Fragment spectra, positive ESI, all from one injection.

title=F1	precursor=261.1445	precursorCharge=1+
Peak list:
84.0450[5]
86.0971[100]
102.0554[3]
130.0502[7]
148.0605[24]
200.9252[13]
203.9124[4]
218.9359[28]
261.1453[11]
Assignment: Likely Leu-Glu, CC(C)CC(N)C(=O)NC(CCC(=O)O)C(=O)O or a close isomer (C11H20N2O5, [M+H]+). (p = 0.86). Observed at 133 s.
Peak assignments: 84.0450: C4H6NO+ | 86.0971: C5H12N+ | 130.0502: C5H8NO3+ | 148.0605: C5H10NO4+ | 261.1453: precursor
Structure candidates for C11H20N2O5 [M+H]+, most likely first: Leu-Glu, CC(C)CC(N)C(=O)NC(CCC(=O)O)C(=O)O (86%) | something else (14%)

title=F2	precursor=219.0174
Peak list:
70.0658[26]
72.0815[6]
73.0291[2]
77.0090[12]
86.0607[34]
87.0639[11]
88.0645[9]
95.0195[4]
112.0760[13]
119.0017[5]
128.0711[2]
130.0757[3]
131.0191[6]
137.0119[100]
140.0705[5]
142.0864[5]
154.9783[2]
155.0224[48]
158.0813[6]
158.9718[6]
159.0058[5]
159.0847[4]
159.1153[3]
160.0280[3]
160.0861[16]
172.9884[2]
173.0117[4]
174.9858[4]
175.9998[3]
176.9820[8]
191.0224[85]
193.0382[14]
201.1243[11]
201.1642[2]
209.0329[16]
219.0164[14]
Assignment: Losses from the precursor: CO to 191.0224. Small ions: 86.0607 C4H8NO+, 70.0658 C4H8N+. Commonly read as 70.0658 (proline immonium), though other structures fit. Ranked ion formulas (unconfirmed): C7H8ClN2O4+ 0.09. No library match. Observed at 134 s.

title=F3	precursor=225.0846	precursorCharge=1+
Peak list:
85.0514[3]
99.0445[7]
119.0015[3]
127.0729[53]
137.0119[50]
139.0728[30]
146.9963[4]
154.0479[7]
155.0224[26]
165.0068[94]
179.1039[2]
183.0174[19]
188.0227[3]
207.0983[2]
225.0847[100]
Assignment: C8H14N2NaO4+; most likely C8H14N2O4 as [M+Na]+. No structure assigned. Class: Carboxylic acids and derivatives. This ion alone may not settle the call. (p = 0.91). Observed at 134 s.
Peak assignments: 99.0445: C5H7O2+ | 127.0729: C5H12NaO2+ | 139.0728: C6H12NaO2+ | 154.0479: C5H9NNaO3+ | 225.0847: precursor

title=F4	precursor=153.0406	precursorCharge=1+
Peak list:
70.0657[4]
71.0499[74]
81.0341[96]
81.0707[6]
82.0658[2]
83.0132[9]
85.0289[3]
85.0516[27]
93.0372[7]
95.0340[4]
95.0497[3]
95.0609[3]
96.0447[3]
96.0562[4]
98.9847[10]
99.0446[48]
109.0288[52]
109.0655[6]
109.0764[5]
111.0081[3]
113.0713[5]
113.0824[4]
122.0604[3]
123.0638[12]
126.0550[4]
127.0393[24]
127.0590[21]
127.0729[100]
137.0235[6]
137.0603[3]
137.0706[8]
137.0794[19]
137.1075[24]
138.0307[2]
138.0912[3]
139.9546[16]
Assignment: Small ions: 109.0288 C6H5O2+, 99.0446 C5H7O2+, 83.0132 C4H3O2+. Formula: undetermined. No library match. Observed at 135 s.

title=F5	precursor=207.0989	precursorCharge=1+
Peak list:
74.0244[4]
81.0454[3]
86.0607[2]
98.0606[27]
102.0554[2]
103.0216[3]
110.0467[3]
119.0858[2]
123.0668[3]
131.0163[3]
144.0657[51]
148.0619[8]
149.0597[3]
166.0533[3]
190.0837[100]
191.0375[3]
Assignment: Small ions: 148.0619 C6H6N5+, 144.0657 C6H10NO3+, 98.0606 C5H8NO+. Formula: undetermined. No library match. Observed at 135 s.

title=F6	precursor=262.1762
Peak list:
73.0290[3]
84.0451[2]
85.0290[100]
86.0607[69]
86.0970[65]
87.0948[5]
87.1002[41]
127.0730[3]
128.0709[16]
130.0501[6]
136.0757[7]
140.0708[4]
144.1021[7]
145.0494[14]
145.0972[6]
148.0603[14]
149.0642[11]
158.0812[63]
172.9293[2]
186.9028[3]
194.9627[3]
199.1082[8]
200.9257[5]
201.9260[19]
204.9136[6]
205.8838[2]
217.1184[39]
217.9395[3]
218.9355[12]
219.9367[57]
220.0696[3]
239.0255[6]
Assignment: Losses from the precursor: C2H7N to 217.1184. Small ions: 158.0812 C7H12NO3+, 145.0972 C6H13N2O2+, 144.1021 C7H14NO2+, 130.0501 C5H8NO3+, 128.0709 C6H10NO2+, 86.0970 C5H12N+, 86.0607 C4H8NO+, 85.0290 C4H5O2+. Commonly read as 86.0970 (leucine or isoleucine immonium), though other structures fit. Ranked ion formulas (unconfirmed): C11H24N3O4+ 0.45. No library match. Observed at 137 s.

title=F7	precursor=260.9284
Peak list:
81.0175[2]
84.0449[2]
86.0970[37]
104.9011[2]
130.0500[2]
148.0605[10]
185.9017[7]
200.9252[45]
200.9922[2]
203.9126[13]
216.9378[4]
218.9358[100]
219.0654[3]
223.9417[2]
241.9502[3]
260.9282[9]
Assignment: Reads as inorganic or metal-containing ion. (p = 0.80). Observed at 141 s.

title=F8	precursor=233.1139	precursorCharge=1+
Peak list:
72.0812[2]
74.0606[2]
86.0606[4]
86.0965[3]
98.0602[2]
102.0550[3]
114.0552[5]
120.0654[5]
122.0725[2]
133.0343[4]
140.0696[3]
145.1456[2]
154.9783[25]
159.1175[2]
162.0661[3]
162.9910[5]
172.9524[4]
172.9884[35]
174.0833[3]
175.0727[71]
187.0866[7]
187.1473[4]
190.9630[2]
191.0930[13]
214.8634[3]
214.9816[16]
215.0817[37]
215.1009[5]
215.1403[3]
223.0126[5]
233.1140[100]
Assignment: Small ions: 120.0654 C4H10NO3+, 114.0552 C5H8NO2+, 86.0606 C4H8NO+. Formula: undetermined. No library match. Observed at 147 s.

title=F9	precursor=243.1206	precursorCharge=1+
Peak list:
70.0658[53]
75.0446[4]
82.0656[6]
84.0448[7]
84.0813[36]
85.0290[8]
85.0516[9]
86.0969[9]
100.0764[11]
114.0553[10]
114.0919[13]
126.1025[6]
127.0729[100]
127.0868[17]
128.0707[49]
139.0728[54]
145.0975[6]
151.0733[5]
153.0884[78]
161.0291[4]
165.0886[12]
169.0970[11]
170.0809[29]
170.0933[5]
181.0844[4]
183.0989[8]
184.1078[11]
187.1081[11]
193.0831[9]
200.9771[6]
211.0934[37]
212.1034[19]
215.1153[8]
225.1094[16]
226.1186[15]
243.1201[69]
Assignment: Small ions: 127.0868 C6H11N2O+, 126.1025 C6H12N3+, 114.0919 C6H12NO+, 100.0764 C5H10NO+, 86.0969 C5H12N+, 84.0813 C5H10N+, 84.0448 C4H6NO+, 82.0656 C5H8N+, 70.0658 C4H8N+. Commonly read as 84.0813 (lysine or pipecolate immonium), 70.0658 (proline immonium), though other structures fit. Ranked ion formulas (unconfirmed): C8H15N6O3+ 0.38. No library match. Observed at 149 s.

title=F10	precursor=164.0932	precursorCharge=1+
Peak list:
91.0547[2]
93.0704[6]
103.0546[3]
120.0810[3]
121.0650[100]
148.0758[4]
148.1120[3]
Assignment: Ion formula C7H10N5+; adduct and structure open. A better scan would help confirm this. Much of the strong signal is not assigned to this ion. Observed at 149 s.

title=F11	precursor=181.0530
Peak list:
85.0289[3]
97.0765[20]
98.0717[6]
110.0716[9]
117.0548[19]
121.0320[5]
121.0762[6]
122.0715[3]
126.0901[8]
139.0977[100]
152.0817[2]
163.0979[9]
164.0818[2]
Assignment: Best ion formula, uncertain: C6H13O4S+. This spectrum alone may not be enough to confirm it. Much of the strong signal is not assigned to this ion. Observed at 151 s.

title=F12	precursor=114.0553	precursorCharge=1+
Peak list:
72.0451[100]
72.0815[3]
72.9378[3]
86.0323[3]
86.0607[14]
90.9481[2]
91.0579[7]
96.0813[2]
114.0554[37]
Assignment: C5H8NO2+; most likely C5H7NO2 as [M+H]+. No structure assigned. (p = 0.87). Observed at 153 s.
Peak assignments: 72.0451: C3H6NO+ | 86.0607: C4H8NO+ | 114.0554: precursor

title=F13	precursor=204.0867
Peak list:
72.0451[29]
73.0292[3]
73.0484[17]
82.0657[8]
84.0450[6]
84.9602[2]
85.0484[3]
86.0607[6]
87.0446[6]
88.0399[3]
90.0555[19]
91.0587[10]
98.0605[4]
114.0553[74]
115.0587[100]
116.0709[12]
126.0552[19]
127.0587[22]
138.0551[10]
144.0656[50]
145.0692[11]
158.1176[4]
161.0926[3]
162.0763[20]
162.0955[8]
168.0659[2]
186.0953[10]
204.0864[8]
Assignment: Ion formula C8H14NO5+; adduct and structure open. (p = 0.99). Observed at 154 s.
Peak assignments: 72.0451: C3H6NO+ | 82.0657: C5H8N+ | 84.0450: C4H6NO+ | 86.0607: C4H8NO+ | 87.0446: C4H7O2+ | 90.0555: C3H8NO2+ | 114.0553: C5H8NO2+ | 116.0709: C5H10NO2+ | 126.0552: C6H8NO2+ | 138.0551: C7H8NO2+ | 144.0656: C6H10NO3+ | 162.0763: C6H12NO4+ | 204.0864: precursor

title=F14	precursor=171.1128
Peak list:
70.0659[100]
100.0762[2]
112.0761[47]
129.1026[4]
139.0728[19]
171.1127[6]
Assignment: C8H15N2O2+; most likely C8H14N2O2 as [M+H]+. No structure assigned. (p = 0.88). Observed at 155 s.
Peak assignments: 70.0659: C4H8N+ | 112.0761: C6H10NO+ | 129.1026: C6H13N2O+ | 171.1127: precursor

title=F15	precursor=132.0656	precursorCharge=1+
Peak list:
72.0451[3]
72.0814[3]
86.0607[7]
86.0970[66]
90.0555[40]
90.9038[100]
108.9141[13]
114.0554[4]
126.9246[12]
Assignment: C5H10NO3+; most likely C5H9NO3 as [M+H]+. No structure assigned. Much of the strong signal is not assigned to this ion. Observed at 156 s.

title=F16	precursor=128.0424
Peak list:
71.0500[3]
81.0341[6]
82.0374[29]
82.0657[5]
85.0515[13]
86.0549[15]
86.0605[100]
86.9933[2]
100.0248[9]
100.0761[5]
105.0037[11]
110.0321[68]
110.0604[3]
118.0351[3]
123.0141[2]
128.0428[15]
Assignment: Best ion formula, uncertain: C6H7O3+. What was isolated is the M+1 isotope of that ion. Observed at 157 s.

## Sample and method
Listed for the study as a whole: Fungi, Bacteria, Eukaryota
Preparation in this study: Sediment extracts analysed by UHPLC coupled to Q Exactive Orbitrap mass spectrometer.
Method: UHPLC Q Exactive Orbitrap
Material: ocean sediment
Data set: Ocean Sediments
Repository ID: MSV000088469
